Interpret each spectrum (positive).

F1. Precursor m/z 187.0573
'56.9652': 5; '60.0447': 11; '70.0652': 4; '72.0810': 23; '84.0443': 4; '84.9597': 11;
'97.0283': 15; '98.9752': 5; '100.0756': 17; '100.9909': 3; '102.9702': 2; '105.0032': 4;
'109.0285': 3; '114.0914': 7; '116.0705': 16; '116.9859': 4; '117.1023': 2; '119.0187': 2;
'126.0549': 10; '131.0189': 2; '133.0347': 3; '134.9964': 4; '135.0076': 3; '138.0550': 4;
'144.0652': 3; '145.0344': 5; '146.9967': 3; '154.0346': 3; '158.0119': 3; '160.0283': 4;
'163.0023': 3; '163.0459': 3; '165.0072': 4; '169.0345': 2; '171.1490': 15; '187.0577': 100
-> Low-mass fragments fit 84.0443 C4H6NO+. Often a marker: 84.0443 (glutamate or glutamine fragment); isomers are possible. Observed at 0.3 min.

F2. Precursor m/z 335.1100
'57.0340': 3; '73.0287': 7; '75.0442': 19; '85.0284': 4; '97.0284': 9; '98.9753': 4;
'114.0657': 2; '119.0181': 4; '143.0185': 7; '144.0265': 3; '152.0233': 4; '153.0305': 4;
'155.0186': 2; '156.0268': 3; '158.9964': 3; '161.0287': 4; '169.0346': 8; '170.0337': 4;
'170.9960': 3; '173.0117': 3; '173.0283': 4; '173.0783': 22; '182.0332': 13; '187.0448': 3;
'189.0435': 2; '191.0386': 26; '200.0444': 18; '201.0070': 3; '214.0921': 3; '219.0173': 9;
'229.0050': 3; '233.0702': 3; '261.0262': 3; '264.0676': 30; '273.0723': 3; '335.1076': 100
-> Low-mass fragments fit 114.0657 C4H8N3O+, 97.0284 C5H5O2+, 85.0284 C4H5O2+, 75.0442 C3H7O2+, 73.0287 C3H5O2+, 57.0340 C3H5O+. Observed at 0.3 min.

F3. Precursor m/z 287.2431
'75.0442': 2; '100.0756': 100 C5H10NO+ (loss of C9H21N3O); '101.0788': 2; '171.1491': 89 C9H19N2O+ (loss of C5H12N2O); '172.1528': 4; '269.2331': 5 C14H29N4O+ (loss of H2O);
'287.2434': 19 precursor
-> [M+H]+ of C14H30N4O2, probably N1,N12-Diacetylspermine, CC(=O)NCCCNCCCCNCCCNC(C)=O. (p = 0.73). Observed at 0.3 min.
Ranked candidates for C14H30N4O2 [M+H]+: N1,N12-Diacetylspermine, CC(=O)NCCCNCCCCNCCCNC(C)=O 73% | not listed 27%

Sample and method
Species: Homo sapiens
Mass spectrometer: Q Exactive
Study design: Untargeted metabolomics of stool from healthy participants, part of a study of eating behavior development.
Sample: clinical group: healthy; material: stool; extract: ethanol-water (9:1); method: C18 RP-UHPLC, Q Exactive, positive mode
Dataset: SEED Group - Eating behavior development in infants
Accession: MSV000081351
